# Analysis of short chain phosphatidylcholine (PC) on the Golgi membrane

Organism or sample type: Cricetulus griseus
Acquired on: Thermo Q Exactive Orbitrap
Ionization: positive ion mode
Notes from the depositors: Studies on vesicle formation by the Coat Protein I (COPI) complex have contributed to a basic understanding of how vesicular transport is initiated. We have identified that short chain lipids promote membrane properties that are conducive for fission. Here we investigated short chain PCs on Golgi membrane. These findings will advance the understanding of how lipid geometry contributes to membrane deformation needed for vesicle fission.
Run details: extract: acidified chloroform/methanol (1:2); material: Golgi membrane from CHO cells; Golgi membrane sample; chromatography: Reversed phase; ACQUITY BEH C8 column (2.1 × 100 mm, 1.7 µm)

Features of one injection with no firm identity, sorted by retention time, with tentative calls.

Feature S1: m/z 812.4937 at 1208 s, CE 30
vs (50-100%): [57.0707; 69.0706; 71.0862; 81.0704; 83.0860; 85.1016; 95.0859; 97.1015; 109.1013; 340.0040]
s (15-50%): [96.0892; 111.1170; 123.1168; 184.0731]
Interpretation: Small ions: 111.1170 C8H15+, 109.1013 C8H13+, 97.1015 C7H13+, 95.0859 C7H11+, 85.1016 C6H13+, 83.0860 C6H11+, 81.0704 C6H9+, 71.0862 C5H11+, 69.0706 C5H9+. Formula: undetermined. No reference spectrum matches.

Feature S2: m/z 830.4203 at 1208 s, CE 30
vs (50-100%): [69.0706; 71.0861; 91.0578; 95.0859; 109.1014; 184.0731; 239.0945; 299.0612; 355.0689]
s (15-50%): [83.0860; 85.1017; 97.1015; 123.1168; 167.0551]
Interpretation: Small ions: 109.1014 C8H13+, 97.1015 C7H13+, 95.0859 C7H11+, 85.1017 C6H13+, 83.0860 C6H11+, 71.0861 C5H11+, 69.0706 C5H9+. Formula: undetermined. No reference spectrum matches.

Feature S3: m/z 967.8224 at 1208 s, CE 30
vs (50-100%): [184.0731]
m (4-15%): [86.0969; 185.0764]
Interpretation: Ion formula probably C57H112N2O7P+. (p = 0.60).
Peak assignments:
- 86.0969 C5H12N+
- 184.0731 C5H15NO4P+

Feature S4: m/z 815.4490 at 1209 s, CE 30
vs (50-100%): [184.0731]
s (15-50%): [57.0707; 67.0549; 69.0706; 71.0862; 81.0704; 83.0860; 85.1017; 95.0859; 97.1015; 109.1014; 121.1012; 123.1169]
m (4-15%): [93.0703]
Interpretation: Small ions: 121.1012 C9H13+, 109.1014 C8H13+, 97.1015 C7H13+, 95.0859 C7H11+, 93.0703 C7H9+, 85.1017 C6H13+, 83.0860 C6H11+, 81.0704 C6H9+, 71.0862 C5H11+, 69.0706 C5H9+, 67.0549 C5H7+. Formula: undetermined. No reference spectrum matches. The spectrum may be mixed.

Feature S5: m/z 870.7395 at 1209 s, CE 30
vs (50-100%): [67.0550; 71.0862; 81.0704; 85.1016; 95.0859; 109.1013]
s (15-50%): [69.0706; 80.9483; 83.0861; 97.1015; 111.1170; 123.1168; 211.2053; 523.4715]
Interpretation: Small ions: 111.1170 C8H15+, 109.1013 C8H13+, 97.1015 C7H13+, 95.0859 C7H11+, 85.1016 C6H13+, 83.0861 C6H11+, 81.0704 C6H9+, 71.0862 C5H11+, 69.0706 C5H9+, 67.0550 C5H7+. Formula: undetermined. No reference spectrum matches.

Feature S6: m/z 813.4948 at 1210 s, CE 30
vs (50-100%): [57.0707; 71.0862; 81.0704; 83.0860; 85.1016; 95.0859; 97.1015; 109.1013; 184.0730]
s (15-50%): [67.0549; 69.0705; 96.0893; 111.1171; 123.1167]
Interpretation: Small ions: 111.1171 C8H15+, 109.1013 C8H13+, 97.1015 C7H13+, 95.0859 C7H11+, 85.1016 C6H13+, 83.0860 C6H11+, 81.0704 C6H9+, 71.0862 C5H11+, 69.0705 C5H9+, 67.0549 C5H7+. Formula: undetermined. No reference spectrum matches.

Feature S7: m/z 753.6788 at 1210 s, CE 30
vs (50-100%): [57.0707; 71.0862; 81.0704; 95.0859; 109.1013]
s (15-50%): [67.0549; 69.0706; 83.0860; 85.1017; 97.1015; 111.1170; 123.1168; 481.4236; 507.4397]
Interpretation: Ion formula probably C46H90NO6+. The spectrum may be mixed.

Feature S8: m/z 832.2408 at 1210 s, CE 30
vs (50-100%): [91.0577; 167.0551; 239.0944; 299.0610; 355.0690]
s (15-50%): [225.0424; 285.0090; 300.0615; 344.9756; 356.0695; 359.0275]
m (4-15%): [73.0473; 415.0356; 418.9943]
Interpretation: Likely siloxane background ion. (p = 0.95) The spectrum may be mixed.
